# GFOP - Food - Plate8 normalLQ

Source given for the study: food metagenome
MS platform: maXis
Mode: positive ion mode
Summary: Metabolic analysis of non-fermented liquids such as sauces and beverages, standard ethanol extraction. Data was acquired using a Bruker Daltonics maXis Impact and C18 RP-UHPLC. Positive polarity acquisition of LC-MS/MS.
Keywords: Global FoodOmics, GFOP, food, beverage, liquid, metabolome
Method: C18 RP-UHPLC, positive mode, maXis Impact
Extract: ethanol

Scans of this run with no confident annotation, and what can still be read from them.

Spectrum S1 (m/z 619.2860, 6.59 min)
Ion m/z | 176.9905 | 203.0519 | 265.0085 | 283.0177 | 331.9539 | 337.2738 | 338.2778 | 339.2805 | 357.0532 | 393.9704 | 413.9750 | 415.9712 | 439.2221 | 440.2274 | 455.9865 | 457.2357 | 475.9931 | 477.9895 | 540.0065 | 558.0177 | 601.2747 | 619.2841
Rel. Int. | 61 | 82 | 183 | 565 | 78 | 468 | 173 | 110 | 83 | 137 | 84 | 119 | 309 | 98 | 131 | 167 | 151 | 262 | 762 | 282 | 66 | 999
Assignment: The ion is C27H49NaO12P+.

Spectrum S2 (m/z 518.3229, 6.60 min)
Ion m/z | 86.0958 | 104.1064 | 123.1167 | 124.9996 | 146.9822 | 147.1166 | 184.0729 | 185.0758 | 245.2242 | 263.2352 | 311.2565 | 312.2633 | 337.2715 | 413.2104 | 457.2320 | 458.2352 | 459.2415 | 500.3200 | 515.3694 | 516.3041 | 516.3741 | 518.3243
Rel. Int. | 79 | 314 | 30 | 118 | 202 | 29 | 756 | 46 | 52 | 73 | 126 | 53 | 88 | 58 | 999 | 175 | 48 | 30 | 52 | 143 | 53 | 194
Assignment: C26H49NO7P+; most likely C26H48NO7P as [M+H]+. No structure assigned.

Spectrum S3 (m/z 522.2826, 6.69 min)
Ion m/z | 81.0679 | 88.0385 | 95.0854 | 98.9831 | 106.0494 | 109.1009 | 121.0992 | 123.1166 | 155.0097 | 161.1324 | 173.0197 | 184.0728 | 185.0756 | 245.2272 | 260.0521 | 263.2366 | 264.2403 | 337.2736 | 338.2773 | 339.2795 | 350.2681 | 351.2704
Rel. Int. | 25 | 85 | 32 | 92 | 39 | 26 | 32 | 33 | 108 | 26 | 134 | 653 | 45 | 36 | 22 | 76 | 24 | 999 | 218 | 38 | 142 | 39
annotation | - | C3H6NO2+ | - | H4O4P+ | - | - | - | - | C3H8O5P+ | - | C3H10O6P+ | C5H15NO4P+ | - | - | - | C18H31O+ | - | C21H37O3+ | - | - | C21H36NO3+ | -
Assignment: Tentatively the lipid LPS 18:2 (C24H44NO9P, [M+H]+).

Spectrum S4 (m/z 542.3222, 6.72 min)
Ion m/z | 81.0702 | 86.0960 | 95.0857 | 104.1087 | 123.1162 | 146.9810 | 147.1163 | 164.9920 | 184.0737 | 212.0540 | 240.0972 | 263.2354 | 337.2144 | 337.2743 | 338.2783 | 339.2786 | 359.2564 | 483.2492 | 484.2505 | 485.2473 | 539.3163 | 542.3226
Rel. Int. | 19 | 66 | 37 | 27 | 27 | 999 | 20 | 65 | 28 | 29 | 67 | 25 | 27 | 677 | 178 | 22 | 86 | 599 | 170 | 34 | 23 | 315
annotation | - | C5H12N+ | - | - | - | C2H5NaO4P+ | - | C2H7NaO5P+ | - | - | - | - | - | - | - | - | C23H35O3+ | - | - | - | - | C26H50NNaO7P+ precursor
Assignment: C26H50NNaO7P+; most likely C26H50NO7P as [M+Na]+. No structure assigned.

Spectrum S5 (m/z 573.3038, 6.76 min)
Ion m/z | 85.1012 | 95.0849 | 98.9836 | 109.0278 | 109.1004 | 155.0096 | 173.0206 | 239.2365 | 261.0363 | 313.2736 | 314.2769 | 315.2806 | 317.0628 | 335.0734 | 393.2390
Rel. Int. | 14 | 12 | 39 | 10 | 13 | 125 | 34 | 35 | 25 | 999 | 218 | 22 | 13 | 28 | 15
annotation | - | - | - | - | - | C3H8O5P+ | - | - | - | C19H37O3+ | - | - | - | - | -
Assignment: Likely the lipid LPI 16:0 (C25H49O12P, [M+H]+).

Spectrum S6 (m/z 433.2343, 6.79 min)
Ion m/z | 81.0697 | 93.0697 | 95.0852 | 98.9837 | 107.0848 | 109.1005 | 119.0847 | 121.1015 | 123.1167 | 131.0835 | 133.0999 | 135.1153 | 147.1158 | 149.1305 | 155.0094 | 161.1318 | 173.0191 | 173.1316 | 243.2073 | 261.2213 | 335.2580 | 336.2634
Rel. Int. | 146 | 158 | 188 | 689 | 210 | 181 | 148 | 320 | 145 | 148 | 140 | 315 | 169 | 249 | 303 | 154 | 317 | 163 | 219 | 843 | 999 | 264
annotation | C6H9+ | C7H9+ | C7H11+ | H4O4P+ | C8H11+ | C8H13+ | C9H11+ | C9H13+ | C9H15+ | - | C10H13+ | C10H15+ | C11H15+ | - | C3H8O5P+ | C12H17+ | - | C13H17+ | - | C18H29O+ | C21H35O3+ loss of H3PO4 | -
Assignment: C21H38O7P+; most likely C21H37O7P as [M+H]+. No structure assigned.

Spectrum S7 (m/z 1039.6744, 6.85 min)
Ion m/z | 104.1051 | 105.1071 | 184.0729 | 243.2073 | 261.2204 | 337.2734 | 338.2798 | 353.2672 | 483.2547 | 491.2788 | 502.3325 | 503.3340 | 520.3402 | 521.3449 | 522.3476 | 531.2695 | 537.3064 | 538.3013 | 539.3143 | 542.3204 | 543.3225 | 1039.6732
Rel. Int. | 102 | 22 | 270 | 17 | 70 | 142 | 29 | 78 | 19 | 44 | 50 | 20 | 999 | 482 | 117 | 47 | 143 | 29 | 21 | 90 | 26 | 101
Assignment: Tentative composition C52H101N2O14P2+. Much of the strong signal is not assigned to this ion.

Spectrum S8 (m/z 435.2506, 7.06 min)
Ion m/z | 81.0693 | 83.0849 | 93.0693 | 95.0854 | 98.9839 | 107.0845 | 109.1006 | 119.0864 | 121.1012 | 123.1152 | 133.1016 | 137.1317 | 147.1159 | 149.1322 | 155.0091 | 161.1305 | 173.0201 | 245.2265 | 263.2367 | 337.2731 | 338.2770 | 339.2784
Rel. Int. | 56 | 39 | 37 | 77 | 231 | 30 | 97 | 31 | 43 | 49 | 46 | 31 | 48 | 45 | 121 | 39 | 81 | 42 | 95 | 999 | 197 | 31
annotation | C6H9+ | - | - | C7H11+ | H4O4P+ | - | C8H13+ | - | C9H13+ | - | - | - | C11H15+ | C11H17+ | C3H8O5P+ | - | C3H10O6P+ | C18H29+ | C18H31O+ | C21H37O3+ loss of H3PO4 | - | -
Assignment: Tentatively the lipid LPA 18:2 (C21H39O7P, [M+H]+).

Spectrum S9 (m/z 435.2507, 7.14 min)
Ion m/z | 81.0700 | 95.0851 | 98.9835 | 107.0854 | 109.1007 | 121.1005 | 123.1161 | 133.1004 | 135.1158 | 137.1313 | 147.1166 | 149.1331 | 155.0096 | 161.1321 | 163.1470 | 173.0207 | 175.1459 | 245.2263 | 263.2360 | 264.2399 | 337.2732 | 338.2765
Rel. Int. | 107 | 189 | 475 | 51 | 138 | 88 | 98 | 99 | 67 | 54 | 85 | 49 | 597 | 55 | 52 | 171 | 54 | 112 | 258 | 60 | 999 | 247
annotation | C6H9+ | C7H11+ | H4O4P+ | C8H11+ | C8H13+ | C9H13+ | C9H15+ | C10H13+ | C10H15+ | C10H17+ | C11H15+ | - | C3H8O5P+ | C12H17+ | C12H19+ | C3H10O6P+ | - | C18H29+ | C18H31O+ | - | C21H37O3+ loss of H3PO4 | -
Assignment: Tentatively the lipid LPA 18:2 (C21H39O7P, [M+H]+).

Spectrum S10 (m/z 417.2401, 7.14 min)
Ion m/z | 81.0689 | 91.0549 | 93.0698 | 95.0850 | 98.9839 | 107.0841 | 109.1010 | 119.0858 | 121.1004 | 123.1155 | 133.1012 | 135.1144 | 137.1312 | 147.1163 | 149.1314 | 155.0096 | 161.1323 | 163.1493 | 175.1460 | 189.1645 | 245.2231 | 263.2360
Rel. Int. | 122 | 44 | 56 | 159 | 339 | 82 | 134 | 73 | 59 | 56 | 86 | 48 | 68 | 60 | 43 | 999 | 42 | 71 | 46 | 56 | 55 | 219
annotation | C6H9+ | - | C7H9+ | C7H11+ | H4O4P+ | C8H11+ | C8H13+ | C9H11+ | C9H13+ | C9H15+ | C10H13+ | - | C10H17+ | C11H15+ | C11H17+ | C3H8O5P+ | C12H17+ | - | - | - | - | C18H31O+
Assignment: Tentative composition C21H38O6P+.
Chance of each structure for C21H37O6P [M+H]+: 0.43 CPA(18:2(9Z,12Z)/0:0), CCCCCC=CCC=CCCCCCCCC(=O)OCC1COP(=O)(O)O1; 0.57 other

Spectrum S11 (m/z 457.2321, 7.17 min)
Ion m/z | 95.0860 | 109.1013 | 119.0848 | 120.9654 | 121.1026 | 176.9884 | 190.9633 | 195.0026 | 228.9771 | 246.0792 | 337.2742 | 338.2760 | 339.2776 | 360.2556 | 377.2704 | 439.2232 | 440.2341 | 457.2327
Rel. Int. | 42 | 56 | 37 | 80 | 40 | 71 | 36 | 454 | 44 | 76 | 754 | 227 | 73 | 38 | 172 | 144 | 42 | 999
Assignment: The ion is C21H39NaO7P+.

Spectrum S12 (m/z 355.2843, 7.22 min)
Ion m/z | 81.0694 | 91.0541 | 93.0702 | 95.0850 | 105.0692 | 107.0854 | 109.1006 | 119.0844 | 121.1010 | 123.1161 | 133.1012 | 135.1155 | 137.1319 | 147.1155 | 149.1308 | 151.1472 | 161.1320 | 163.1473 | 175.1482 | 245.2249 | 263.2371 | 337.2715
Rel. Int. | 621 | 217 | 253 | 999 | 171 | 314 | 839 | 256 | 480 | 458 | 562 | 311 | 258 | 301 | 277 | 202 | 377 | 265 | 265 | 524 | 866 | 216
annotation | C6H9+ | C7H7+ | C7H9+ | C7H11+ | C8H9+ | C8H11+ | C8H13+ | C9H11+ | C9H13+ | C9H15+ | C10H13+ | C10H15+ | C10H17+ | C11H15+ | - | C11H19+ | C12H17+ | C12H19+ | C13H19+ | C18H29+ | C18H31O+ loss of C3H8O3 | C21H37O3+ loss of H2O
Assignment: C21H39O4+; most likely C21H38O4 as [M+H]+. No structure assigned.

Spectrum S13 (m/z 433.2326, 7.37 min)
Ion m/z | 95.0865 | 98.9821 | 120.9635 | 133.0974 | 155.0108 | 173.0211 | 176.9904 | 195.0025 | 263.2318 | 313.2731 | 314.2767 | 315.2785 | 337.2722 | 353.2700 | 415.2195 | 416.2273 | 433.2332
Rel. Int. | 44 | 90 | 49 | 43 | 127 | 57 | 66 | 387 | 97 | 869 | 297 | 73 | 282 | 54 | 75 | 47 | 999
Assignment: The ion is C19H39NaO7P+.

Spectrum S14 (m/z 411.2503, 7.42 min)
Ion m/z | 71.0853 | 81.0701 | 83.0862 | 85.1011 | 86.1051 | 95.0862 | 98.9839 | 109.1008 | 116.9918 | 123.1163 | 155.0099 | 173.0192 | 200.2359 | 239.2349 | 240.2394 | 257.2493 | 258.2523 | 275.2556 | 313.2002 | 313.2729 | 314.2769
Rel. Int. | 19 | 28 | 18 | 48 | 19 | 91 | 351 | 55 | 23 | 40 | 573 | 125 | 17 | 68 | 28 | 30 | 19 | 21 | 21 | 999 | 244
annotation | - | - | - | C6H13+ | - | - | H4O4P+ | C8H13+ | - | C9H15+ | C3H8O5P+ | C3H10O6P+ | - | C16H31O+ | - | - | - | - | - | C19H37O3+ loss of H3PO4 | -
Assignment: Likely the lipid LPA 16:0 (C19H39O7P, [M+H]+).

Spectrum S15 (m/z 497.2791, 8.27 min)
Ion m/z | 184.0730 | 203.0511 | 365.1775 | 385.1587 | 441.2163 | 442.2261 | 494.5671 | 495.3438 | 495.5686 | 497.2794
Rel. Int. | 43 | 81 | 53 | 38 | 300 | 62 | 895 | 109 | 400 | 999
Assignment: The ion is C28H43NaO4P+. This ion alone may not settle the call. Much of the strong signal is not assigned to this ion.

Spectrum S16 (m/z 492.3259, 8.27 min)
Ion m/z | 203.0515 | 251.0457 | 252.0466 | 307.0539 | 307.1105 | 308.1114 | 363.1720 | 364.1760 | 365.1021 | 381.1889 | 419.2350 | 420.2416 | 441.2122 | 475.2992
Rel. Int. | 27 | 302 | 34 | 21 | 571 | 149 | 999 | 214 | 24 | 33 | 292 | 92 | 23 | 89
annotation | - | C12H12O4P+ | - | - | - | - | C20H28O4P+ | - | - | - | C24H36O4P+ loss of C4H11N | - | - | -
Assignment: [M+NH4]+ of C28H43O4P; best candidate, uncertain: bis(2,4-ditert-butylphenyl) hydrogen phosphate, CC(C)(C)c1ccc(OP(=O)(O)Oc2ccc(C(C)(C)C)cc2C(C)(C)C)c(C(C)(C)C)c1. Class: Organic phosphoric acids and derivatives.
Chance of each structure for C28H43O4P [M+NH4]+: 0.64 bis(2,4-ditert-butylphenyl) hydrogen phosphate, CC(C)(C)c1ccc(OP(=O)(O)Oc2ccc(C(C)(C)C)cc2C(C)(C)C)c(C(C)(C)C)c1; 0.04 bis(2,6-ditert-butylphenyl) hydrogen phosphate, CC(C)(C)c1cccc(C(C)(C)C)c1OP(=O)(O)Oc1c(C(C)(C)C)cccc1C(C)(C)C; 0.03 bis(3,5-ditert-butylphenyl) hydrogen phosphate, CC(C)(C)c1cc(OP(=O)(O)Oc2cc(C(C)(C)C)cc(C(C)(C)C)c2)cc(C(C)(C)C)c1; 0.29 other

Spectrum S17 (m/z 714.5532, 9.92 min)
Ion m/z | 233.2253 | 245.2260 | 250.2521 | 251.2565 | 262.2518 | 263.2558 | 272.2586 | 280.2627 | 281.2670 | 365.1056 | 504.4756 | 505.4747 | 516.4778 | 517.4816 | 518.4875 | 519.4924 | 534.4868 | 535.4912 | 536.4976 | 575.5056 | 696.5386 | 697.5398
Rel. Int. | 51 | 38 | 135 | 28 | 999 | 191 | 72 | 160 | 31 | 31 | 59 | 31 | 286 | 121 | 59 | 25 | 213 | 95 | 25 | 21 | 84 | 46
annotation | C17H29+ | - | C17H32N+ | - | C18H32N+ | - | C16H34NO2+ | C18H34NO+ | - | - | C33H62NO2+ | - | C34H62NO2+ | - | - | - | C34H64NO3+ | - | - | - | C40H74NO8+ loss of H2O | -
Assignment: Tentatively the lipid HexCer 34:2;O3 (C40H75NO9, [M+H]+).

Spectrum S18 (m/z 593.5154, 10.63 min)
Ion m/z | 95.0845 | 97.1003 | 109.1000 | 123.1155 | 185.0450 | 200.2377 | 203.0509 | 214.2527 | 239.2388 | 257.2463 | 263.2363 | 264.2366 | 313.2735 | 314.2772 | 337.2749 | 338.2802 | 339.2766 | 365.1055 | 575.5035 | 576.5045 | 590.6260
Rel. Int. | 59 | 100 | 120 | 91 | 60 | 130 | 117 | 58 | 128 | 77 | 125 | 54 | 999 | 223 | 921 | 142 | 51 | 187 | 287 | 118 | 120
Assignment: Neutral losses: H2O to 575.5035. By mass alone: 123.1155 C9H15+, 109.1000 C8H13+, 97.1003 C7H13+, 95.0845 C7H11+. No formula scored well. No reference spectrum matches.

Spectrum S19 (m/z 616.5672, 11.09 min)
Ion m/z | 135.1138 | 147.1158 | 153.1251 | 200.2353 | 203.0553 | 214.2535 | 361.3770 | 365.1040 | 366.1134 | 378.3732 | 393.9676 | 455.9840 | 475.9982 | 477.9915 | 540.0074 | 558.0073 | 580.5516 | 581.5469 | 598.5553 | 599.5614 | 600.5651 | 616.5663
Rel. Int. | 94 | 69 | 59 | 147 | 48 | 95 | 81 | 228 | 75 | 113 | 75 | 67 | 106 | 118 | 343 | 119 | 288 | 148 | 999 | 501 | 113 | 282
annotation | - | C11H15+ | - | C13H30N+ | - | - | - | - | - | C25H48NO+ | - | - | - | - | - | - | - | - | C40H72NO2+ loss of H2O | C40H73NO2+• | - | C40H74NO3+ precursor
Assignment: C40H74NO3+; most likely C40H73NO3 as [M+H]+. No structure assigned.
Chance of each structure for C40H73NO3 [M+H]+: 0.14 CCCCCCCCCCCCCCNC(=O)C(CC)CC(C)C1CCC2C3C(O)CC4CC(O)CCC4(C)C3CCC12C (in silico); 0.05 CCCCCCCCN(CCCCCCCC)C(=O)CCC(C)C1CCC2C3CCC4CC(O)CCC4(C)C3CC(O)C12C; 0.03 CCCCCCCCCCCCCCCCC1CCCC2CC(O)C3C(CC(O)C4(C)C(C(C)CCC(N)=O)CCC34)C12C; 0.78 other

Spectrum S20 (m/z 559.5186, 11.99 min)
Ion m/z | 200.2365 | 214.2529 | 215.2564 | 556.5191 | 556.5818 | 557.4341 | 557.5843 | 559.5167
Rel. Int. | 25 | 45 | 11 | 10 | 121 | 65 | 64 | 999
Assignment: The ion is C34H68N2NaO2+. This ion alone may not settle the call.

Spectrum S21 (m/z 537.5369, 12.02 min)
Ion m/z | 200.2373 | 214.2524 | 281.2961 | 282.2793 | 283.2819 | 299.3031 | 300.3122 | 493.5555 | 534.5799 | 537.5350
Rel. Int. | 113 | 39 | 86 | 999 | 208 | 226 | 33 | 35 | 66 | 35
annotation | C13H30N+ | - | - | C18H36NO+ | - | C18H39N2O+ | - | - | - | C34H69N2O2+ precursor
Assignment: Tentatively N-[2-(hexadecanoylamino)ethyl]hexadecanamide, CCCCCCCCCCCCCCCC(=O)NCCNC(=O)CCCCCCCCCCCCCCC or a related isomer (C34H68N2O2, [M+H]+).
Chance of each structure for C34H68N2O2 [M+H]+: 0.67 N-[2-(hexadecanoylamino)ethyl]hexadecanamide, CCCCCCCCCCCCCCCC(=O)NCCNC(=O)CCCCCCCCCCCCCCC; 0.33 other

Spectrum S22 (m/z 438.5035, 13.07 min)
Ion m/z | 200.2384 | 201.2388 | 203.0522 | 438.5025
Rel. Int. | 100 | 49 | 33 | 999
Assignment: Tentative composition C30H64N+.

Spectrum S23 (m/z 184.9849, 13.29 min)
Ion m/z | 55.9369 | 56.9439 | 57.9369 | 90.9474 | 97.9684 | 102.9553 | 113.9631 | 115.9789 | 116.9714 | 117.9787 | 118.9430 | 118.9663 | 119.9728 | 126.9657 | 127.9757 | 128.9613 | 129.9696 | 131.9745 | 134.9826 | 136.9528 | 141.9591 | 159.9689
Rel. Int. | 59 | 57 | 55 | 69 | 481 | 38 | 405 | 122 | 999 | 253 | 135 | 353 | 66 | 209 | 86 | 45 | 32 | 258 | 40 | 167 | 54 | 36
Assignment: Likely inorganic or metal-containing ion.
